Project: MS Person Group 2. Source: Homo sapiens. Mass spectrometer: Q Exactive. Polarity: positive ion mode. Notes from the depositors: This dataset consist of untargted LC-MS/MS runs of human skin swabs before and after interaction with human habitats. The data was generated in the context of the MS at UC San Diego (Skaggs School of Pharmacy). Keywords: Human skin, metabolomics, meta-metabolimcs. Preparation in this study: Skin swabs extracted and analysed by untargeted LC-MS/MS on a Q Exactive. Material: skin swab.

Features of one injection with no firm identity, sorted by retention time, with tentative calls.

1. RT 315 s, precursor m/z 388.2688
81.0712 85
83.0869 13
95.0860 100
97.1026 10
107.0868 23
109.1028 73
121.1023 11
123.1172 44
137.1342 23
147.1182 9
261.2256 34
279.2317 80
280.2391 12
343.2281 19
Ion formula probably C20H38NO6+. A better scan would help confirm this.

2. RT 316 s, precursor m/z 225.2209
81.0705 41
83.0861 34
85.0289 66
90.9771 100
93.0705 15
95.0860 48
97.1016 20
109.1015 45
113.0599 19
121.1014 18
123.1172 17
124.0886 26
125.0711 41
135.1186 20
C15H29O+; most likely C15H28O as [M+H]+. No structure assigned.

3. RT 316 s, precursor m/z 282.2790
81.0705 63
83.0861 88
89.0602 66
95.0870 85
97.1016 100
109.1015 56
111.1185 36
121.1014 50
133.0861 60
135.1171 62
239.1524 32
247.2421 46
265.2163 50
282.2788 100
The ion is C18H36NO+. A better scan would help confirm this.

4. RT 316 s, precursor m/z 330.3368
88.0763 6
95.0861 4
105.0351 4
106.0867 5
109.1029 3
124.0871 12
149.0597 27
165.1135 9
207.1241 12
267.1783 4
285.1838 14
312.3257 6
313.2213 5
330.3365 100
Ion formula probably C20H44NO2+. This spectrum alone may not be enough to confirm it.

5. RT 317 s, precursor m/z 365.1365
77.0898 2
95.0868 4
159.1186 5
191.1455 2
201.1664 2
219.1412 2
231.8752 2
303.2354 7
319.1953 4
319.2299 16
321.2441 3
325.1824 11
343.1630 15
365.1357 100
Ion formula probably C20H22NaO5+. A better scan would help confirm this.

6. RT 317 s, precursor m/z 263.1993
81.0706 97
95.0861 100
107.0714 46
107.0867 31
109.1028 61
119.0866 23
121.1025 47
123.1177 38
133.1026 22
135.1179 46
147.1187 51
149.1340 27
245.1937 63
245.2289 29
By mass alone: 123.1177 C9H15+, 95.0861 C7H11+, 81.0706 C6H9+. No formula scored well. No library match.

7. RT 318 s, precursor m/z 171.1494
83.0861 17 C6H11+ loss of C3H8N2O
89.0715 83 C3H9N2O+ loss of C6H10
100.1136 5
109.1027 3
130.0612 47
148.9784 3
149.9422 5
171.1492 100 precursor
C9H19N2O+; most likely C9H18N2O as [M+H]+. No structure assigned. Estimated probability 0.89.
Possible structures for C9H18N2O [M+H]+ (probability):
- 1-Cyclohexyl-3-ethylurea, CCNC(=O)NC1CCCCC1, p=0.12
- other, p=0.88

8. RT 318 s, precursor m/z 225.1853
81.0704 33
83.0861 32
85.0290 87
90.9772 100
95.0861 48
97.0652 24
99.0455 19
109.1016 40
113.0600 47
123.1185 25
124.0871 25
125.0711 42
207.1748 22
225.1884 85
Losses from the precursor: H2O to 207.1748. By mass alone: 113.0600 C6H9O2+, 109.1016 C8H13+, 97.0652 C6H9O+, 95.0861 C7H11+, 85.0290 C4H5O2+, 83.0861 C6H11+, 81.0704 C6H9+. No formula scored well. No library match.
